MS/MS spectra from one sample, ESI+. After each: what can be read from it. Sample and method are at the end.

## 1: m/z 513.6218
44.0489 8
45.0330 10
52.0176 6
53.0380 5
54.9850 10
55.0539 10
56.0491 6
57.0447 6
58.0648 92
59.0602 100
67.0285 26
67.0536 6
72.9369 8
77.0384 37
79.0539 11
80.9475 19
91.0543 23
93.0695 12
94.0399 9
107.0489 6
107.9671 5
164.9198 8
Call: Fragments with one fitting formula: 107.0489 C7H7O+, 94.0399 C4H4N3+, 93.0695 C7H9+, 91.0543 C7H7+, 79.0539 C6H7+, 77.0384 C6H5+, 59.0602 C2H7N2+, 58.0648 C3H8N+, 57.0447 C2H5N2+, 56.0491 C3H6N+, 55.0539 C4H7+. Commonly read as 91.0543 (benzyl or tropylium), though other structures fit. No confident formula. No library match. Retention 183 s.

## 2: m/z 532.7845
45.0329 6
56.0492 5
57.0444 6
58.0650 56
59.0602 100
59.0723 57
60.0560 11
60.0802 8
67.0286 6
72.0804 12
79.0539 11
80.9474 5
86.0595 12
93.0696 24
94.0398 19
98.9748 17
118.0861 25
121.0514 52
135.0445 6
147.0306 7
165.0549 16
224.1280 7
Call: Fragments with one fitting formula: 118.0861 C5H12NO2+, 94.0398 C4H4N3+, 93.0696 C7H9+, 79.0539 C6H7+, 72.0804 C4H10N+, 59.0602 C2H7N2+, 58.0650 C3H8N+, 57.0444 C2H5N2+, 56.0492 C3H6N+. No confident formula. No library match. Retention 184 s.

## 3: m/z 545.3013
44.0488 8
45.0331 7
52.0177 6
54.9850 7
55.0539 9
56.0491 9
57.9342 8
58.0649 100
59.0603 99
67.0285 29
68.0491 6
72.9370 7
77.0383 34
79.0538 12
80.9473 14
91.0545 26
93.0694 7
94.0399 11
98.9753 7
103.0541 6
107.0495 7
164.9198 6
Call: Fragments with one fitting formula: 107.0495 C7H7O+, 103.0541 C8H7+, 94.0399 C4H4N3+, 91.0545 C7H7+, 79.0538 C6H7+, 77.0383 C6H5+, 68.0491 C4H6N+, 59.0603 C2H7N2+, 58.0649 C3H8N+, 56.0491 C3H6N+, 55.0539 C4H7+, 45.0331 C2H5O+. Commonly read as 91.0545 (benzyl or tropylium), though other structures fit. No confident formula. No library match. Retention 185 s.

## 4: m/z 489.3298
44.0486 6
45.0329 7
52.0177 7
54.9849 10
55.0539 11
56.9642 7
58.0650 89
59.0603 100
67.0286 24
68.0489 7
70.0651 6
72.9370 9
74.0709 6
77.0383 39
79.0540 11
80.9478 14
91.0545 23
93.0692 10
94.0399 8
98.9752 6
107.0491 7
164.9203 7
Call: Fragments with one fitting formula: 107.0491 C7H7O+, 94.0399 C4H4N3+, 91.0545 C7H7+, 79.0540 C6H7+, 77.0383 C6H5+, 74.0709 C2H8N3+, 70.0651 C4H8N+, 59.0603 C2H7N2+, 58.0650 C3H8N+, 55.0539 C4H7+. Commonly read as 91.0545 (benzyl or tropylium), though other structures fit. No confident formula. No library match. Retention 186 s.

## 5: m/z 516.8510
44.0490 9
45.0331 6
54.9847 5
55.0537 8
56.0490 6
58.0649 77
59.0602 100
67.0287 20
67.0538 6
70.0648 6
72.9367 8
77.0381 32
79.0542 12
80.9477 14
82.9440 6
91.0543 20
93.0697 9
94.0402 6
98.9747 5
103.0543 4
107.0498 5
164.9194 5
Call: Fragments with one fitting formula: 94.0402 C4H4N3+, 93.0697 C7H9+, 91.0543 C7H7+, 79.0542 C6H7+, 70.0648 C4H8N+, 67.0538 C5H7+, 67.0287 C3H3N2+, 59.0602 C2H7N2+, 58.0649 C3H8N+, 45.0331 C2H5O+. Commonly read as 91.0543 (benzyl or tropylium), though other structures fit. No confident formula. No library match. Retention 187 s.

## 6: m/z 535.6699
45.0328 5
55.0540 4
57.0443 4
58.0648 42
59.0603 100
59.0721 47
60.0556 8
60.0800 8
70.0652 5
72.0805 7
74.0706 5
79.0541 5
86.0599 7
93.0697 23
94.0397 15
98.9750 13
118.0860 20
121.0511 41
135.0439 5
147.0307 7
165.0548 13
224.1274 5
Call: Fragments with one fitting formula: 118.0860 C5H12NO2+, 94.0397 C4H4N3+, 93.0697 C7H9+, 86.0599 C4H8NO+, 79.0541 C6H7+, 72.0805 C4H10N+, 70.0652 C4H8N+, 59.0603 C2H7N2+, 58.0648 C3H8N+. No confident formula. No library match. Retention 188 s.

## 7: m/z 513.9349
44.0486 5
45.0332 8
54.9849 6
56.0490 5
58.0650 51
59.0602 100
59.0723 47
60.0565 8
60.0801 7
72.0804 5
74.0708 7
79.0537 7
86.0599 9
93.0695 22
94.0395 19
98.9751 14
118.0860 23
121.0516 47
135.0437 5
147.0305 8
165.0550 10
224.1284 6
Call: Fragments with one fitting formula: 118.0860 C5H12NO2+, 93.0695 C7H9+, 86.0599 C4H8NO+, 72.0804 C4H10N+, 59.0602 C2H7N2+, 58.0650 C3H8N+, 45.0332 C2H5O+. No confident formula. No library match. Retention 189 s.

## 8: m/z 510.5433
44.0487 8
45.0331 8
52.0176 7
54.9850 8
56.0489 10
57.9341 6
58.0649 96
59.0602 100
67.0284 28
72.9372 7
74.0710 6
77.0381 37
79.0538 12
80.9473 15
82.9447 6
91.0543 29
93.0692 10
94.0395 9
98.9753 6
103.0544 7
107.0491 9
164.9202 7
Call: Fragments with one fitting formula: 107.0491 C7H7O+, 103.0544 C8H7+, 91.0543 C7H7+, 74.0710 C2H8N3+, 59.0602 C2H7N2+, 58.0649 C3H8N+, 45.0331 C2H5O+. Commonly read as 91.0543 (benzyl or tropylium), though other structures fit. No confident formula. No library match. Retention 190 s.

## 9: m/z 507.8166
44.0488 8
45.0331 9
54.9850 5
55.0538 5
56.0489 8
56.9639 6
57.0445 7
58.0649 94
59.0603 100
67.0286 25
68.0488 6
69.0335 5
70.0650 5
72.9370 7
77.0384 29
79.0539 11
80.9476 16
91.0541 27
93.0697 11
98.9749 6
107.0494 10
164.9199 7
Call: Fragments with one fitting formula: 107.0494 C7H7O+, 93.0697 C7H9+, 91.0541 C7H7+, 79.0539 C6H7+, 77.0384 C6H5+, 70.0650 C4H8N+, 59.0603 C2H7N2+, 58.0649 C3H8N+, 57.0445 C2H5N2+, 45.0331 C2H5O+. Commonly read as 91.0541 (benzyl or tropylium), though other structures fit. No confident formula. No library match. Retention 193 s.

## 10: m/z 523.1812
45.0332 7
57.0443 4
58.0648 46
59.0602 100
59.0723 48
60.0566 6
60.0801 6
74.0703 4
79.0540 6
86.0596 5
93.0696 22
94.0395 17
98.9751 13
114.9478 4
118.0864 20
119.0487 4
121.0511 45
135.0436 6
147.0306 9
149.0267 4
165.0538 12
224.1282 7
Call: Fragments with one fitting formula: 118.0864 C5H12NO2+, 93.0696 C7H9+, 79.0540 C6H7+, 59.0602 C2H7N2+, 58.0648 C3H8N+, 45.0332 C2H5O+. No confident formula. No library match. Retention 197 s.

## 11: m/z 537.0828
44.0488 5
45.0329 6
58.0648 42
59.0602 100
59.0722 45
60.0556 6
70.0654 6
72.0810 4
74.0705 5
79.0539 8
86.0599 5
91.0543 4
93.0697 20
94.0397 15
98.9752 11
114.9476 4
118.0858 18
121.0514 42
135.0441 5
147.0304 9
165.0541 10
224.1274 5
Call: Fragments with one fitting formula: 94.0397 C4H4N3+, 93.0697 C7H9+, 79.0539 C6H7+, 70.0654 C4H8N+, 59.0602 C2H7N2+, 58.0648 C3H8N+. No confident formula. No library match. Retention 198 s.

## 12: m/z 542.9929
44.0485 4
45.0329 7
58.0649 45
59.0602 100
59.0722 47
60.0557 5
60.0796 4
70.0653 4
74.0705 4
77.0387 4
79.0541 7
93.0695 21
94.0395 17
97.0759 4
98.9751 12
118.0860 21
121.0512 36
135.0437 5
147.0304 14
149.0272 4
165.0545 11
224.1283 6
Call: Fragments with one fitting formula: 118.0860 C5H12NO2+, 93.0695 C7H9+, 79.0541 C6H7+, 59.0602 C2H7N2+, 58.0649 C3H8N+. No confident formula. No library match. Retention 199 s.

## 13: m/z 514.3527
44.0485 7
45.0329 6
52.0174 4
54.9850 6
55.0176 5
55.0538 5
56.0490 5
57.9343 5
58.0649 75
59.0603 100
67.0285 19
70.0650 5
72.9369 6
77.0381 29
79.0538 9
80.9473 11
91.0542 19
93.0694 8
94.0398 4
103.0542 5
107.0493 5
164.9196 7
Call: Fragments with one fitting formula: 107.0493 C7H7O+, 103.0542 C8H7+, 91.0542 C7H7+, 70.0650 C4H8N+, 59.0603 C2H7N2+, 58.0649 C3H8N+, 55.0538 C4H7+. Commonly read as 91.0542 (benzyl or tropylium), though other structures fit. No confident formula. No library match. Retention 199 s.

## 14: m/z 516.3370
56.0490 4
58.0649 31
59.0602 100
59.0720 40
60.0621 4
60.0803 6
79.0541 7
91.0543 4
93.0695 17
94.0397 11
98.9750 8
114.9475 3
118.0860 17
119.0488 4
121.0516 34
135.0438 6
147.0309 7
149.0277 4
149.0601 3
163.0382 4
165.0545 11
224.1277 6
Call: Fragments with one fitting formula: 118.0860 C5H12NO2+, 94.0397 C4H4N3+, 93.0695 C7H9+, 79.0541 C6H7+, 59.0602 C2H7N2+, 58.0649 C3H8N+. No confident formula. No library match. Retention 203 s.

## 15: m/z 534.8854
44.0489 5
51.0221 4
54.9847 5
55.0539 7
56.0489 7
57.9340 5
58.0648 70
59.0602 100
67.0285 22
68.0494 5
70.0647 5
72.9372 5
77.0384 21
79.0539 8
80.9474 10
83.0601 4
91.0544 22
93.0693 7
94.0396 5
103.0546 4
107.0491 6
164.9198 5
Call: Fragments with one fitting formula: 107.0491 C7H7O+, 91.0544 C7H7+, 79.0539 C6H7+, 77.0384 C6H5+, 59.0602 C2H7N2+, 58.0648 C3H8N+, 55.0539 C4H7+. Commonly read as 91.0544 (benzyl or tropylium), though other structures fit. No confident formula. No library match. Retention 204 s.

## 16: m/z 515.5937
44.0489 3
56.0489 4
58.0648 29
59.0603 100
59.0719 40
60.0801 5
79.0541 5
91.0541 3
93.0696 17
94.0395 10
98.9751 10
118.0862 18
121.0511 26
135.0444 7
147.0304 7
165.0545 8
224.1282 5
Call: Fragments with one fitting formula: 118.0862 C5H12NO2+, 93.0696 C7H9+, 79.0541 C6H7+, 59.0603 C2H7N2+, 58.0648 C3H8N+. No confident formula. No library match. Retention 204 s.

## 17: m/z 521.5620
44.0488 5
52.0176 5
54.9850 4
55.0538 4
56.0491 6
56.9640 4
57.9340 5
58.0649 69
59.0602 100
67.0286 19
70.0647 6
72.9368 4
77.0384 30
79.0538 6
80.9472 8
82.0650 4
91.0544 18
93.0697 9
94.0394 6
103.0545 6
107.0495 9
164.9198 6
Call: Fragments with one fitting formula: 107.0495 C7H7O+, 103.0545 C8H7+, 93.0697 C7H9+, 91.0544 C7H7+, 79.0538 C6H7+, 77.0384 C6H5+, 67.0286 C3H3N2+, 59.0602 C2H7N2+, 58.0649 C3H8N+, 56.0491 C3H6N+. Commonly read as 91.0544 (benzyl or tropylium), though other structures fit. No confident formula. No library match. Retention 205 s.

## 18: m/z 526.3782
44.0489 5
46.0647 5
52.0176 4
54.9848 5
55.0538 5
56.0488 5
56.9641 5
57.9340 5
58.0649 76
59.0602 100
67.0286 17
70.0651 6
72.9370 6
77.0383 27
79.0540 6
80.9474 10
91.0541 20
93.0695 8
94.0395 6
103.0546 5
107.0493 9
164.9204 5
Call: Fragments with one fitting formula: 107.0493 C7H7O+, 93.0695 C7H9+, 91.0541 C7H7+, 79.0540 C6H7+, 77.0383 C6H5+, 70.0651 C4H8N+, 59.0602 C2H7N2+, 58.0649 C3H8N+, 46.0647 C2H8N+. Commonly read as 91.0541 (benzyl or tropylium), though other structures fit. No confident formula. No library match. Retention 206 s.

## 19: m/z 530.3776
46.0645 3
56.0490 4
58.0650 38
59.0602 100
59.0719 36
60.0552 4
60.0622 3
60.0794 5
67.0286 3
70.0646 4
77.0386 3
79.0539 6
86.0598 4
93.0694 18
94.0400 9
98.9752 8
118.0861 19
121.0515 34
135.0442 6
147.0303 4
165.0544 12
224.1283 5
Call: Fragments with one fitting formula: 118.0861 C5H12NO2+, 94.0400 C4H4N3+, 79.0539 C6H7+, 59.0602 C2H7N2+, 58.0650 C3H8N+. No confident formula. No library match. Retention 207 s.

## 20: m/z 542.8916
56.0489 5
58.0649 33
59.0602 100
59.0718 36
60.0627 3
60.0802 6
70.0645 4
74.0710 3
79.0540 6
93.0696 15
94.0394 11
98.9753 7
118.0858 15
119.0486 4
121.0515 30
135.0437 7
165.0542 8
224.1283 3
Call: Fragments with one fitting formula: 93.0696 C7H9+, 79.0540 C6H7+, 59.0602 C2H7N2+, 58.0649 C3H8N+. No confident formula. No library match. Retention 208 s.

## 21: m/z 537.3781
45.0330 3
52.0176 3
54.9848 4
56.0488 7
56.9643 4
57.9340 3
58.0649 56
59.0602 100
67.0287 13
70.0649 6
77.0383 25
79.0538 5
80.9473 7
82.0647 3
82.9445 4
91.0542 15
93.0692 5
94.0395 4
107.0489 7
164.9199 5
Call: Fragments with one fitting formula: 107.0489 C7H7O+, 91.0542 C7H7+, 77.0383 C6H5+, 70.0649 C4H8N+, 67.0287 C3H3N2+, 59.0602 C2H7N2+, 58.0649 C3H8N+. Commonly read as 91.0542 (benzyl or tropylium), though other structures fit. No confident formula. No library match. Retention 209 s.

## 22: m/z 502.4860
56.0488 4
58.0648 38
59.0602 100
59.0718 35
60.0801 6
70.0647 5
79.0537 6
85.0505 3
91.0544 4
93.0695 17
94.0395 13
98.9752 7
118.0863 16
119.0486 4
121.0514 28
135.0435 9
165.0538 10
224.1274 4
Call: Fragments with one fitting formula: 118.0863 C5H12NO2+, 93.0695 C7H9+, 59.0602 C2H7N2+, 58.0648 C3H8N+. No confident formula. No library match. Retention 210 s.

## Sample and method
Study organism: Water
Material: drinking water passive sampler extract
Method: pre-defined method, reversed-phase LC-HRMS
